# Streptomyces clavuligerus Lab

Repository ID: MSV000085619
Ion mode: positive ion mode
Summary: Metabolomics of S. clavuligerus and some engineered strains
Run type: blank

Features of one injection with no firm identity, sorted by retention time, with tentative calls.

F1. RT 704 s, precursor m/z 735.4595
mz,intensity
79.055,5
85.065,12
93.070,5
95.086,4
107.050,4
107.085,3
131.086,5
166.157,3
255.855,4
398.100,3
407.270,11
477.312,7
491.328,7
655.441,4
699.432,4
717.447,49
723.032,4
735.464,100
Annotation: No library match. Formula candidates: C43H63N2O8+, score 0.32. Low-mass fragments fit 131.086 C10H11+, 107.085 C8H11+, 107.050 C7H7O+, 95.086 C7H11+, 93.070 C7H9+, 85.065 C5H9O+, 79.055 C6H7+.

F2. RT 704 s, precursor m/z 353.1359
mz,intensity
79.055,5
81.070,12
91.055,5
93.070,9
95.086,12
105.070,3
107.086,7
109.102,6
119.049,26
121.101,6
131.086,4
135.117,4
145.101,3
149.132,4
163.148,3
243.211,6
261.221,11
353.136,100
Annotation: C19H22NaO5+; most likely C19H22O5 as [M+Na]+. No structure assigned. (p = 0.84).
Peaks:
- 353.136 = C19H22NaO5+ precursor
- 163.148 = C12H19+
- 149.132 = C11H17+
- 145.101 = C11H13+
- 135.117 = C10H15+
- 131.086 = C10H11+
- 121.101 = C9H13+
- 119.049 = C8H7O+
- 109.102 = C8H13+
- 107.086 = C8H11+
- 105.070 = C8H9+
- 95.086 = C7H11+
- 93.070 = C7H9+
- 91.055 = C7H7+
- 81.070 = C6H9+
- 79.055 = C6H7+

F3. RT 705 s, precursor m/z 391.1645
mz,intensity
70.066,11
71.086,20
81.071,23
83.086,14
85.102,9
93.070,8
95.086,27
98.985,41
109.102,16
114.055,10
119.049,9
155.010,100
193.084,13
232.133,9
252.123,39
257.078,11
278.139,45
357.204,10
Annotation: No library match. No confident formula. Low-mass fragments fit 114.055 C5H8NO2+, 109.102 C8H13+, 95.086 C7H11+, 93.070 C7H9+, 85.102 C6H13+, 83.086 C6H11+, 81.071 C6H9+, 70.066 C4H8N+.

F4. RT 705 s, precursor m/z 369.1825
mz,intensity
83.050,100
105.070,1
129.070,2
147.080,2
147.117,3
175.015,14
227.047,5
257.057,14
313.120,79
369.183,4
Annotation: Ion formula probably C19H30O5P+. (p = 0.67).
Possible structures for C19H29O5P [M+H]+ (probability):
- 0.14 CC(C)(C)c1ccc(OP2(=O)OCC3(COC3)CO2)c(C(C)(C)C)c1 (in silico)
- 0.86 none of these
Peaks:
- 369.183 = C19H30O5P+ precursor
- 313.120 = C15H22O5P+
- 257.057 = C11H14O5P+
- 227.047 = C10H12O4P+
- 175.015 = C6H8O4P+
- 83.050 = C5H7O+

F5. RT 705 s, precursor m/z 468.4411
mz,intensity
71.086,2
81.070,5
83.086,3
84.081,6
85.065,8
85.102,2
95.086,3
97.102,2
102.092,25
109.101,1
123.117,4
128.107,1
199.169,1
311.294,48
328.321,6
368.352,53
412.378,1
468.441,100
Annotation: Likely CCCCCCCCCCCCCCCCCC(=O)OCCN1C(C)(C)CC(O)CC1(C)C or a close isomer (C29H57NO3, [M+H]+). (p = 0.70).
Possible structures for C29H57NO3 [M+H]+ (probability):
- 0.70 CCCCCCCCCCCCCCCCCC(=O)OCCN1C(C)(C)CC(O)CC1(C)C
- 0.30 none of these
Peaks:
- 468.441 = C29H58NO3+ precursor
- 368.352 = C23H46NO2+
- 328.321 = C20H42NO2+
- 311.294 = C20H39O2+
- 123.117 = C9H15+
- 102.092 = C5H12NO+
- 95.086 = C7H11+
- 85.065 = C5H9O+
- 84.081 = C5H10N+
- 83.086 = C6H11+
- 81.070 = C6H9+

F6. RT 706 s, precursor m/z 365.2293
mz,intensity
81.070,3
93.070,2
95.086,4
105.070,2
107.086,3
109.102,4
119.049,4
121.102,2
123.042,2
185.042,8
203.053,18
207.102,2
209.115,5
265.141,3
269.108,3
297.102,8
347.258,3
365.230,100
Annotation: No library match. No confident formula. Low-mass fragments fit 121.102 C9H13+, 109.102 C8H13+, 107.086 C8H11+, 105.070 C8H9+, 95.086 C7H11+, 93.070 C7H9+, 81.070 C6H9+.

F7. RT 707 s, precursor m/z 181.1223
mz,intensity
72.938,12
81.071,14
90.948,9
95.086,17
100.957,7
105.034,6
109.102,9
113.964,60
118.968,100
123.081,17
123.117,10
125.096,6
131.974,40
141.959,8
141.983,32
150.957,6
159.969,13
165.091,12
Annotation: Ion formula probably C11H17O2+. This spectrum alone may not be enough to confirm it. Some main peaks are unassigned, so the spectrum may be mixed.

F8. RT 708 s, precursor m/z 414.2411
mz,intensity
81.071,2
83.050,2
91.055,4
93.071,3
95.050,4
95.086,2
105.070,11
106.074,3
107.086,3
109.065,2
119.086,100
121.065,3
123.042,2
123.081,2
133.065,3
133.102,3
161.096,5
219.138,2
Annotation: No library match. Formula candidates: C28H32NO2+, score 0.08. Low-mass fragments fit 119.086 C9H11+, 105.070 C8H9+.

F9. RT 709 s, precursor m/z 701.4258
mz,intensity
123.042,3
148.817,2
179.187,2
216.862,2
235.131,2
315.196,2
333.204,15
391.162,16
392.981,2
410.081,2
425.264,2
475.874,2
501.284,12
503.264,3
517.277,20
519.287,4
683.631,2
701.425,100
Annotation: Ion formula probably C38H62NaO10+. A better scan would help confirm this. (p = 0.67).
Peaks:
- 701.425 = C38H62NaO10+ precursor
- 517.277 = C27H42NaO8+
- 391.162 = C17H27O10+
- 333.204 = C18H30NaO4+
- 315.196 = C20H27O3+
- 235.131 = C12H20NaO3+
- 123.042 = C5H8NaO2+

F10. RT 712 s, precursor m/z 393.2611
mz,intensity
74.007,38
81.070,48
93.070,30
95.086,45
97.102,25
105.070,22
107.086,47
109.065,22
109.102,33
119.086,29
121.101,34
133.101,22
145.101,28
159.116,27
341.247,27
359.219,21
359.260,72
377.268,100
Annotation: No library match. No confident formula. Low-mass fragments fit 145.101 C11H13+, 133.101 C10H13+, 121.101 C9H13+, 119.086 C9H11+, 109.102 C8H13+, 109.065 C7H9O+, 107.086 C8H11+, 105.070 C8H9+, 97.102 C7H13+, 95.086 C7H11+, 93.070 C7H9+, 81.070 C6H9+.

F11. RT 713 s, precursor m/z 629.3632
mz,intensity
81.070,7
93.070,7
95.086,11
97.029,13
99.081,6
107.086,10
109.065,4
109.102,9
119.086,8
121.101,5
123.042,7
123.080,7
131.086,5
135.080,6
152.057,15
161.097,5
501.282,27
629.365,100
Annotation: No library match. No confident formula. Low-mass fragments fit 135.080 C9H11O+, 131.086 C10H11+, 123.080 C8H11O+, 121.101 C9H13+, 119.086 C9H11+, 109.102 C8H13+, 109.065 C7H9O+, 107.086 C8H11+, 99.081 C6H11O+, 97.029 C5H5O2+, 95.086 C7H11+, 93.070 C7H9+, 81.070 C6H9+.

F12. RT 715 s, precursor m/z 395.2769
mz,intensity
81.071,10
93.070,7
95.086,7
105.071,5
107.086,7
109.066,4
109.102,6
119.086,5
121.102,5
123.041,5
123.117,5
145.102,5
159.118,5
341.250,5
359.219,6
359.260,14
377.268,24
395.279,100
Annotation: Ion formula probably C23H39O5+. (p = 0.64).
Peaks:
- 395.279 = C23H39O5+ precursor
- 377.268 = C23H37O4+
- 359.260 = C23H35O3+
- 159.118 = C12H15+
- 145.102 = C11H13+
- 123.117 = C9H15+
- 121.102 = C9H13+
- 119.086 = C9H11+
- 109.102 = C8H13+
- 109.066 = C7H9O+
- 107.086 = C8H11+
- 105.071 = C8H9+
- 95.086 = C7H11+
- 93.070 = C7H9+
- 81.071 = C6H9+

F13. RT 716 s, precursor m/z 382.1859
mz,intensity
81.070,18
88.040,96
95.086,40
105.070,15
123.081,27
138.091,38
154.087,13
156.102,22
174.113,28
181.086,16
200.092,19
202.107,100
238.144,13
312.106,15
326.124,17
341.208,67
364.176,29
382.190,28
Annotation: C19H28NO7+; most likely C19H27NO7 as [M+H]+. No structure assigned. (p = 0.75).
Peaks:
- 382.190 = C19H28NO7+ precursor
- 364.176 = C19H26NO6+
- 326.124 = C15H20NO7+
- 238.144 = C13H20NO3+
- 202.107 = C9H16NO4+
- 200.092 = C9H14NO4+
- 181.086 = C10H13O3+
- 174.113 = C8H16NO3+
- 156.102 = C8H14NO2+
- 154.087 = C8H12NO2+
- 138.091 = C8H12NO+
- 123.081 = C8H11O+
- 105.070 = C8H9+
- 95.086 = C7H11+
- 88.040 = C3H6NO2+
- 81.070 = C6H9+

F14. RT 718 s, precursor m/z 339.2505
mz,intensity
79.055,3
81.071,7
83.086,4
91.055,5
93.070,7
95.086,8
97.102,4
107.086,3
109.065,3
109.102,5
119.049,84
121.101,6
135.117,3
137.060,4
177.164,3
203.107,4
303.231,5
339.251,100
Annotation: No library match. Formula candidates: C18H36NaO4+, score 0.18. Low-mass fragments fit 121.101 C9H13+, 109.102 C8H13+, 95.086 C7H11+, 93.070 C7H9+, 91.055 C7H7+, 83.086 C6H11+, 81.071 C6H9+.

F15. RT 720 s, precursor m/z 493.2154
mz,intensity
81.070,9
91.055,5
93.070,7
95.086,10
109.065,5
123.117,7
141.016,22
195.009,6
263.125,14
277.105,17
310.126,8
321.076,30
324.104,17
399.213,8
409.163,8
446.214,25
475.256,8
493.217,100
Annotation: C22H34N2NaO9+; most likely C22H34N2O9 as [M+Na]+. No structure assigned. (p = 0.77).
Peaks:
- 493.217 = C22H34N2NaO9+ precursor
- 399.213 = C19H31N2O7+
- 310.126 = C13H21NNaO6+
- 277.105 = C13H18NaO5+
- 263.125 = C13H20NaO4+
- 141.016 = C4H6NaO4+
- 123.117 = C9H15+
- 109.065 = C7H9O+
- 95.086 = C7H11+
- 93.070 = C7H9+
- 91.055 = C7H7+
- 81.070 = C6H9+

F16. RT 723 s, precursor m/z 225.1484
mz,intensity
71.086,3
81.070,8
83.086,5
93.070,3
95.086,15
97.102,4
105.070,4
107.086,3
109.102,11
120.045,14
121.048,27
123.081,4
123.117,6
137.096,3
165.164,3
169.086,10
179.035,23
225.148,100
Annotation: C13H21O3+; most likely C13H20O3 as [M+H]+. No structure assigned. (p = 0.91).
Peaks:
- 225.148 = C13H21O3+ precursor
- 169.086 = C9H13O3+
- 137.096 = C9H13O+
- 123.117 = C9H15+
- 123.081 = C8H11O+
- 109.102 = C8H13+
- 107.086 = C8H11+
- 105.070 = C8H9+
- 97.102 = C7H13+
- 95.086 = C7H11+
- 93.070 = C7H9+
- 83.086 = C6H11+
- 81.070 = C6H9+
- 71.086 = C5H11+

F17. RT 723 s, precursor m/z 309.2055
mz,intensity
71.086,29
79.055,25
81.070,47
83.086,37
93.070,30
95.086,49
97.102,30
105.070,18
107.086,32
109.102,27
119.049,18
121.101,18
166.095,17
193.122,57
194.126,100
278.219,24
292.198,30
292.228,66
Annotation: Ion formula probably C18H29O4+. (p = 0.57).
Peaks:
- 193.122 = C12H17O2+
- 121.101 = C9H13+
- 119.049 = C8H7O+
- 109.102 = C8H13+
- 107.086 = C8H11+
- 105.070 = C8H9+
- 97.102 = C7H13+
- 95.086 = C7H11+
- 93.070 = C7H9+
- 83.086 = C6H11+
- 81.070 = C6H9+
- 79.055 = C6H7+
- 71.086 = C5H11+

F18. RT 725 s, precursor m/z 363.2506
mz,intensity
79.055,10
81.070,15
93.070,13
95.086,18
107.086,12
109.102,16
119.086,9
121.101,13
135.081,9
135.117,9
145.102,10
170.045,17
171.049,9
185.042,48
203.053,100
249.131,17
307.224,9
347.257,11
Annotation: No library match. No confident formula. Low-mass fragments fit 145.102 C11H13+, 135.117 C10H15+, 135.081 C9H11O+, 121.101 C9H13+, 119.086 C9H11+, 109.102 C8H13+, 107.086 C8H11+, 95.086 C7H11+, 93.070 C7H9+, 81.070 C6H9+.

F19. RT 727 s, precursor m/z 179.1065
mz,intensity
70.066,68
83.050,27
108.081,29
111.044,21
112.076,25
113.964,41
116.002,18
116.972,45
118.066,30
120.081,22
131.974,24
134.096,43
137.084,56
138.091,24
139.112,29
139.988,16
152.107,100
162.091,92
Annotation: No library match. No confident formula. Neutral losses: C5H8 to 111.044. Low-mass fragments fit 139.112 C9H15O+, 134.096 C9H12N+, 120.081 C8H10N+, 118.066 C8H8N+, 112.076 C6H10NO+, 111.044 C6H7O2+, 108.081 C7H10N+, 83.050 C5H7O+, 70.066 C4H8N+. Possible markers: 120.081 (phenylalanine immonium), 70.066 (proline immonium).

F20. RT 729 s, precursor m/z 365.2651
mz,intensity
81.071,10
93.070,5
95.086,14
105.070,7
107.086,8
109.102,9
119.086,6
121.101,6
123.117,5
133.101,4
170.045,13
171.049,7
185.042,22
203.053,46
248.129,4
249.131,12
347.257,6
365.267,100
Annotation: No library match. No confident formula. Low-mass fragments fit 133.101 C10H13+, 123.117 C9H15+, 121.101 C9H13+, 119.086 C9H11+, 109.102 C8H13+, 107.086 C8H11+, 105.070 C8H9+, 95.086 C7H11+, 93.070 C7H9+, 81.071 C6H9+.

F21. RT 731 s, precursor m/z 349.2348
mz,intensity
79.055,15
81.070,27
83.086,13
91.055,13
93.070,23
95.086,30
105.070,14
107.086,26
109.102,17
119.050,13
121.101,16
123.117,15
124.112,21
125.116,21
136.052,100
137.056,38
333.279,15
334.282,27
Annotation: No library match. No confident formula. Low-mass fragments fit 124.112 C8H14N+, 123.117 C9H15+, 121.101 C9H13+, 109.102 C8H13+, 107.086 C8H11+, 105.070 C8H9+, 95.086 C7H11+, 93.070 C7H9+, 91.055 C7H7+, 83.086 C6H11+, 81.070 C6H9+, 79.055 C6H7+.

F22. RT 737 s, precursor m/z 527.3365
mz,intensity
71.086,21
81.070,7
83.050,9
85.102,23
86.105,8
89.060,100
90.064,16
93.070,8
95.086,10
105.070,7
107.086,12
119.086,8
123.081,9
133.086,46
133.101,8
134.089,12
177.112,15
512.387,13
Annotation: Ion formula probably C32H47O6+. (p = 0.78).
Peaks:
- 133.101 = C10H13+
- 123.081 = C8H11O+
- 119.086 = C9H11+
- 107.086 = C8H11+
- 105.070 = C8H9+
- 95.086 = C7H11+
- 93.070 = C7H9+
- 85.102 = C6H13+
- 83.050 = C5H7O+
- 81.070 = C6H9+
- 71.086 = C5H11+

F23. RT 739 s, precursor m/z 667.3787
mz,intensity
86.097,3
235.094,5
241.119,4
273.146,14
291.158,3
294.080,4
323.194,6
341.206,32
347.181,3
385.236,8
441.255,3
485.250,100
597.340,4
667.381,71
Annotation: C37H56NaO9+; most likely C37H56O9 as [M+Na]+. No structure assigned. A better scan would help confirm this. (p = 0.81).
Peaks:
- 667.381 = C37H56NaO9+ precursor
- 485.250 = C26H38NaO7+
- 385.236 = C22H34NaO4+
- 273.146 = C15H22NaO3+
- 235.094 = C11H16NaO4+

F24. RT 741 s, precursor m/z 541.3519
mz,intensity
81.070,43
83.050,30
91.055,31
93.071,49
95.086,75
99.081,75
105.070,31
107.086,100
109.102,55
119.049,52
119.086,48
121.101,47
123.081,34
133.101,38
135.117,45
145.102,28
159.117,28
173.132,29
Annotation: C33H49O6+; most likely C33H48O6 as [M+H]+. No structure assigned. (p = 0.72).
Possible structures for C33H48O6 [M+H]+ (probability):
- 0.19 Leptomycin, CCC(C=CC1OC(=O)C=CC1C)=CC(C)CC=CC(C)=CC(C)C(=O)C(C)C(O)C(C)CC(C)=CC(=O)O
- 0.81 none of these
Peaks:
- 173.132 = C13H17+
- 159.117 = C12H15+
- 145.102 = C11H13+
- 135.117 = C10H15+
- 133.101 = C10H13+
- 123.081 = C8H11O+
- 121.101 = C9H13+
- 119.086 = C9H11+
- 119.049 = C8H7O+
- 109.102 = C8H13+
- 107.086 = C8H11+
- 105.070 = C8H9+
- 99.081 = C6H11O+
- 95.086 = C7H11+
- 93.071 = C7H9+
- 91.055 = C7H7+
- 83.050 = C5H7O+
- 81.070 = C6H9+

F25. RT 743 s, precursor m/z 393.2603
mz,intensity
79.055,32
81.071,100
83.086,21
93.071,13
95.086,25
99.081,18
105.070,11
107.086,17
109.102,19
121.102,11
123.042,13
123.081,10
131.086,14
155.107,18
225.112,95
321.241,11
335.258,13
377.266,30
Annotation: Ion formula probably C21H38NaO5+. This spectrum alone may not be enough to confirm it. (p = 0.56).
Peaks:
- 335.258 = C21H35O3+
- 321.241 = C18H34NaO3+
- 225.112 = C12H17O4+
- 155.107 = C9H15O2+
- 131.086 = C10H11+
- 123.081 = C8H11O+
- 123.042 = C5H8NaO2+
- 121.102 = C9H13+
- 109.102 = C8H13+
- 107.086 = C8H11+
- 105.070 = C8H9+
- 99.081 = C6H11O+
- 95.086 = C7H11+
- 93.071 = C7H9+
- 83.086 = C6H11+
- 81.071 = C6H9+
- 79.055 = C6H7+
